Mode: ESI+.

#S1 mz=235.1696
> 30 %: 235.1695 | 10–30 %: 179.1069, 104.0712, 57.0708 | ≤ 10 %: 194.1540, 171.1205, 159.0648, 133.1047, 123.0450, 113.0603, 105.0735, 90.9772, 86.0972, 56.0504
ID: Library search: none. No formula scored well. Neutral losses: C4H8 to 179.1069. By mass alone: 123.0450 C7H7O2+, 113.0603 C6H9O2+, 86.0972 C5H12N+, 57.0708 C4H9+. RT 4.7 min.

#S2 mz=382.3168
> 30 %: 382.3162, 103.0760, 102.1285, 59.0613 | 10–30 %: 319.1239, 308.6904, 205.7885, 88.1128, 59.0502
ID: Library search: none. No formula scored well. By mass alone: 103.0760 C5H11O2+, 102.1285 C6H16N+, 88.1128 C5H14N+, 59.0613 C2H7N2+. RT 4.8 min.

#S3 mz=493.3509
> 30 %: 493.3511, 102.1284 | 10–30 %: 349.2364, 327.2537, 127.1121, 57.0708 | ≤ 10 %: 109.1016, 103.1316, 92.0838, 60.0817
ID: Composition C27H50NaO6+; not identified further. RT 4.8 min.

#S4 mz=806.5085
> 30 %: 806.5092 [C48H69N3NaO6+ precursor], 370.1743 [C29H22+•], 241.1562 [C12H21N2O3+], 219.1747 [C15H23O+], 152.0070 [C3H3N3NaO3+] | 10–30 %: 221.1815, 220.1780, 203.1431 [C12H17N3+•] | ≤ 10 %: 713.1635, 588.3419 [C33H47N3NaO5+], 371.1717, 222.1841, 120.9833, 92.0831
ID: Tentatively Irganox 3114, CC(C)(C)c1cc(Cn2c(=O)n(Cc3cc(C(C)(C)C)c(O)c(C(C)(C)C)c3)c(=O)n(Cc3cc(C(C)(C)C)c(O)c(C(C)(C)C)c3)c2=O)cc(C(C)(C)C)c1O (C48H69N3O6, [M+Na]+). Likely class: Benzene and substituted derivatives. Confidence 0.69. RT 4.8 min.
Structure candidates for C48H69N3O6 [M+Na]+, most likely first: Irganox 3114, CC(C)(C)c1cc(Cn2c(=O)n(Cc3cc(C(C)(C)C)c(O)c(C(C)(C)C)c3)c(=O)n(Cc3cc(C(C)(C)C)c(O)c(C(C)(C)C)c3)c2=O)cc(C(C)(C)C)c1O, p=69% | other, p=31%

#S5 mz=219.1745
> 30 %: 219.1748 [C15H23O+ precursor] | 10–30 %: 203.1435 [C14H19O+ (CH4 lost)] | ≤ 10 %: 204.1476, 202.1223, 190.1231, 176.1072, 175.1483 [C13H19+ (C2H4O lost)], 174.0913, 164.1073, 161.1326 [C12H17+ (C3H6O lost)], 148.0760, 133.1014 [C10H13+ (C5H10O lost)], 121.1016 [C9H13+ (C6H10O lost)], 119.0857 [C9H11+]
ID: Composition C15H23O+; not identified further. This scan alone may not settle the call. Confidence 0.95. RT 4.9 min.

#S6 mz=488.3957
> 30 %: 327.2534, 127.1121 [C8H15O+], 57.0708 [C4H9+] | 10–30 %: 109.1017 [C8H13+] | ≤ 10 %: 328.2574, 67.0551 [C5H7+]
ID: Ion formula probably C27H54NO6+. RT 4.9 min.

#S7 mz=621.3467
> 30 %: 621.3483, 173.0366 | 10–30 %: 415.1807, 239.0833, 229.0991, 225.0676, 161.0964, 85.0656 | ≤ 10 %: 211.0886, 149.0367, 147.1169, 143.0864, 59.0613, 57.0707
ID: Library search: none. No formula scored well. By mass alone: 143.0864 C11H11+, 85.0656 C5H9O+, 59.0613 C2H7N2+, 57.0707 C4H9+. RT 4.9 min.

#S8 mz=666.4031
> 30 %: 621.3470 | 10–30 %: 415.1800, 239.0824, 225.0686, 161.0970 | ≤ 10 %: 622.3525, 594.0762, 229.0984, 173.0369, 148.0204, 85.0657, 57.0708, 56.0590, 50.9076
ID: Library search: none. No formula scored well. Neutral losses: C2H7N to 621.3470. By mass alone: 85.0657 C5H9O+, 57.0708 C4H9+. RT 4.9 min.

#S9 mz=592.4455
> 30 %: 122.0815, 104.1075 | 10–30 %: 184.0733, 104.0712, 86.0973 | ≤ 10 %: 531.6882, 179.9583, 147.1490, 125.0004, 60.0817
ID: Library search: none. No formula scored well. By mass alone: 122.0815 C4H12NO3+, 104.1075 C5H14NO+, 104.0712 C4H10NO2+, 86.0973 C5H12N+, 60.0817 C3H10N+. RT 4.9 min.

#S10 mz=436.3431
> 30 %: 149.0236 [C8H5O3+] | 10–30 %: 167.0341 [C8H7O4+], 71.0862 [C5H11+] | ≤ 10 %: 279.1592, 150.0270, 88.1129, 57.0708 [C4H9+]
ID: Ion C26H46NO4+, likely [M+NH4]+ of C26H42O4; structure open. Confidence 0.93. RT 5.1 min.
Structure candidates for C26H42O4 [M+NH4]+, most likely first: Dinonyl phthalate, CCCCCCCCCOC(=O)c1ccccc1C(=O)OCCCCCCCCC, p=11% | Octyl decyl phthalate, CCCCCCCCCCOC(=O)c1ccccc1C(=O)OCCCCCCCC, p=5% | 1-O-heptyl 2-O-undecyl benzene-1,2-dicarboxylate, CCCCCCCCCCCOC(=O)c1ccccc1C(=O)OCCCCCCC, p=4% | bis(2-ethylheptyl) benzene-1,2-dicarboxylate, CCCCCC(CC)COC(=O)c1ccccc1C(=O)OCC(CC)CCCCC, p=3% | other, p=77%

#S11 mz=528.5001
> 30 %: 85.1020 [C6H13+], 71.0864 [C5H11+], 59.0613, 57.0708 [C4H9+] | 10–30 %: 111.0445 [C6H7O2+], 101.0606 [C5H9O2+] | ≤ 10 %: 483.1718, 402.2487, 329.2686, 311.2592, 299.2762, 286.8897, 147.0656 [C6H11O4+], 129.0553 [C6H9O3+]
ID: Ion C32H66NO4+, likely [M+NH4]+ of C32H62O4; structure open. Likely class: Fatty Acyls. Confidence 0.90. RT 5.2 min.
Structure candidates for C32H62O4 [M+NH4]+, most likely first: bis(11-methyldodecyl) hexanedioate, CC(C)CCCCCCCCCCOC(=O)CCCCC(=O)OCCCCCCCCCCC(C)C, p=16% | ditridecyl hexanedioate, CCCCCCCCCCCCCOC(=O)CCCCC(=O)OCCCCCCCCCCCCC, p=12% | other, p=72%

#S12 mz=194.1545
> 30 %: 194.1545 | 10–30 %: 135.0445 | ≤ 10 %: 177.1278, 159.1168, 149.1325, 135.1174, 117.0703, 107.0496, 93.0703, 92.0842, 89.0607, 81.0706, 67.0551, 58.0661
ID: Ion C12H20NO+, likely [M+H]+ of C12H19NO; structure open. RT 5.2 min.

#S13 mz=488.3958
> 30 %: 327.2529, 127.1120 [C8H15O+], 57.0708 [C4H9+] | ≤ 10 %: 386.4463, 369.6540, 333.7624, 328.2586, 327.2875, 205.0418, 128.1147, 109.1019 [C8H13+], 79.9563, 67.0553
ID: Composition C27H54NO6+; not identified further. Likely class: Glycerolipids. This scan alone may not settle the call. Confidence 0.98. RT 5.5 min.

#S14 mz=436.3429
> 30 %: 149.0236 [C8H5O3+] | 10–30 %: 167.0339 [C8H7O4+], 71.0863 [C5H11+] | ≤ 10 %: 319.7304, 175.1132, 158.9049, 150.0269, 130.1273, 113.1332, 88.1129, 67.0133, 57.0708 [C4H9+]
ID: Ion C26H46NO4+, likely [M+NH4]+ of C26H42O4; structure open. Likely class: Benzene and substituted derivatives. Confidence 0.93. RT 5.5 min.
Structure candidates for C26H42O4 [M+NH4]+, most likely first: Dinonyl phthalate, CCCCCCCCCOC(=O)c1ccccc1C(=O)OCCCCCCCCC, p=11% | Octyl decyl phthalate, CCCCCCCCCCOC(=O)c1ccccc1C(=O)OCCCCCCCC, p=5% | 1-O-heptyl 2-O-undecyl benzene-1,2-dicarboxylate, CCCCCCCCCCCOC(=O)c1ccccc1C(=O)OCCCCCCC, p=4% | bis(2-ethylheptyl) benzene-1,2-dicarboxylate, CCCCCC(CC)COC(=O)c1ccccc1C(=O)OCC(CC)CCCCC, p=3% | other, p=77%

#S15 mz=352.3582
> 30 %: 352.3586 [C23H46NO+ precursor], 74.0972 [C4H12N+] | 10–30 %: 86.0973 [C5H12N+], 59.0613 | ≤ 10 %: 237.0962, 50.0548
ID: Ion formula probably C23H46NO+. Confidence 0.83. RT 5.6 min.

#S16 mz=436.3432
> 30 %: 149.0236 [C8H5O3+] | 10–30 %: 167.0345 [C8H7O4+], 71.0863 [C5H11+] | ≤ 10 %: 315.7432, 279.1614, 261.2205, 150.0267, 107.0777, 93.9306, 92.0908, 57.0708
ID: Ion C26H46NO4+, likely [M+NH4]+ of C26H42O4; structure open. Confidence 0.92. RT 6.0 min.
Structure candidates for C26H42O4 [M+NH4]+, most likely first: Dinonyl phthalate, CCCCCCCCCOC(=O)c1ccccc1C(=O)OCCCCCCCCC, p=11% | Octyl decyl phthalate, CCCCCCCCCCOC(=O)c1ccccc1C(=O)OCCCCCCCC, p=5% | 1-O-heptyl 2-O-undecyl benzene-1,2-dicarboxylate, CCCCCCCCCCCOC(=O)c1ccccc1C(=O)OCCCCCCC, p=4% | bis(2-ethylheptyl) benzene-1,2-dicarboxylate, CCCCCC(CC)COC(=O)c1ccccc1C(=O)OCC(CC)CCCCC, p=3% | other, p=77%

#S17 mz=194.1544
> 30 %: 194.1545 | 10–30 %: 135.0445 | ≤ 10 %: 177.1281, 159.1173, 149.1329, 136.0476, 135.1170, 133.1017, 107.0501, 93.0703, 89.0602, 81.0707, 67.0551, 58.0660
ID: Ion C12H20NO+, likely [M+H]+ of C12H19NO; structure open. RT 6.0 min.

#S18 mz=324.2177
> 30 %: 149.0236 [C8H5O3+] | 10–30 %: 205.0858 | ≤ 10 %: 57.0707
ID: [M+NH4]+ of C18H26O4; a weak lead is 2-O-(3-methylbutyl) 1-O-pentyl benzene-1,2-dicarboxylate, CCCCCOC(=O)c1ccccc1C(=O)OCCC(C)C or something close to it. Likely class: Benzene and substituted derivatives. Confidence 0.51. RT 6.0 min.

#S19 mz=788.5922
> 30 %: 184.0737 [C5H15NO4P+] | 10–30 %: 730.5398 [C40H77NO8P+ (C2H6N2 lost)], 86.0971 [C5H12N+] | ≤ 10 %: 731.5323, 635.0738, 516.9597, 395.3522, 125.0000 [C2H6O4P+], 60.0815
ID: Ion formula probably C42H83N3O8P+. Confidence 0.67. RT 6.4 min.

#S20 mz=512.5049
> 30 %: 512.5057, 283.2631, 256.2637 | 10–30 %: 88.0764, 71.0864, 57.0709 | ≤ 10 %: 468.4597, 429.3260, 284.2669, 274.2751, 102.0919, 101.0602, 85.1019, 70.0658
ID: Composition C32H66NO3+; not identified further. RT 6.4 min.

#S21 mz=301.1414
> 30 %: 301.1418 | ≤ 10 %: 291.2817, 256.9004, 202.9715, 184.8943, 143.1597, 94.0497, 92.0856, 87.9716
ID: Composition C16H22NaO4+; not identified further. Possibly formed in the source. RT 6.4 min.

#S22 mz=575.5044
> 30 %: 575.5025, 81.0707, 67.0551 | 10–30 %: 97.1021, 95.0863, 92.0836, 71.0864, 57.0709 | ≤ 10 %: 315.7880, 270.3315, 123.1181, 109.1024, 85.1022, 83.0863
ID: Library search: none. Ranked ion formulas (unconfirmed): C37H67O4+ 0.83. Top candidate: [M+H]+ of C37H66O4. Under C37H67O4+: assigned ions: 123.1181 C9H15+, 109.1024 C8H13+, 97.1021 C7H13+, 95.0863 C7H11+, 85.1022 C6H13+, 83.0863 C6H11+, 81.0707 C6H9+, 71.0864 C5H11+, 67.0551 C5H7+, 57.0709 C4H9+. RT 6.5 min.

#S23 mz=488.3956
> 30 %: 327.2537 [C19H35O4+], 127.1122 [C8H15O+], 57.0708 [C4H9+] | 10–30 %: 109.1017 [C8H13+] | ≤ 10 %: 67.0549 [C5H7+], 51.9396
ID: Ion formula probably C27H54NO6+. RT 6.5 min.

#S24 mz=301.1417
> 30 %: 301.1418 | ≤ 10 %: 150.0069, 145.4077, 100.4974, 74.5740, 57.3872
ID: Ion formula probably C16H22NaO4+. Possibly formed in the source. RT 6.6 min.

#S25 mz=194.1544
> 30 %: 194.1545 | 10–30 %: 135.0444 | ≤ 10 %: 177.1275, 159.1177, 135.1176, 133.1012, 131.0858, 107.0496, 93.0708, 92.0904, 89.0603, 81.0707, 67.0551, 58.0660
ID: Ion C12H20NO+, likely [M+H]+ of C12H19NO; structure open. RT 6.6 min.

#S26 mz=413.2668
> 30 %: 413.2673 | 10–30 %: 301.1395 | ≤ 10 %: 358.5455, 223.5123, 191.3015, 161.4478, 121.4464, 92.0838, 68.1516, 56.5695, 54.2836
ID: Composition C24H38NaO4+; not identified further. This scan alone may not settle the call. RT 6.7 min.

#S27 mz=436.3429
> 30 %: 149.0237 [C8H5O3+] | 10–30 %: 167.0339 [C8H7O4+], 71.0864 [C5H11+] | ≤ 10 %: 316.6570, 279.1594, 88.1128, 57.0709
ID: Ion C26H46NO4+, likely [M+NH4]+ of C26H42O4; structure open. Likely class: Benzene and substituted derivatives. Confidence 0.92. RT 6.7 min.
Structure candidates for C26H42O4 [M+NH4]+, most likely first: Dinonyl phthalate, CCCCCCCCCOC(=O)c1ccccc1C(=O)OCCCCCCCCC, p=11% | Octyl decyl phthalate, CCCCCCCCCCOC(=O)c1ccccc1C(=O)OCCCCCCCC, p=5% | 1-O-heptyl 2-O-undecyl benzene-1,2-dicarboxylate, CCCCCCCCCCCOC(=O)c1ccccc1C(=O)OCCCCCCC, p=4% | bis(2-ethylheptyl) benzene-1,2-dicarboxylate, CCCCCC(CC)COC(=O)c1ccccc1C(=O)OCC(CC)CCCCC, p=3% | other, p=77%

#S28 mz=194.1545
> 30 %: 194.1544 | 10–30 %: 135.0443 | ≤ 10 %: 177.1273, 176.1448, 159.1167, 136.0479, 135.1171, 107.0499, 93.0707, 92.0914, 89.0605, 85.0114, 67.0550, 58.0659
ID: Ion formula probably C12H20NO+. The call may need more than this one scan. RT 7.0 min.

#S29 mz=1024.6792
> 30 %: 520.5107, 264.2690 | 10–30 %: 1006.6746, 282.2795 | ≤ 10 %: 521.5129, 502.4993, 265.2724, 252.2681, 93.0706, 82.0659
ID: Composition C52H98NO18+; not identified further. RT 7.2 min.

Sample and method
Species: Homo sapiens
Sample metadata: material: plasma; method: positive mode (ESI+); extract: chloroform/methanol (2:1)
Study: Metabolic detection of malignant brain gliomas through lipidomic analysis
Tags: Malignant brain gliomas, Lipidomics
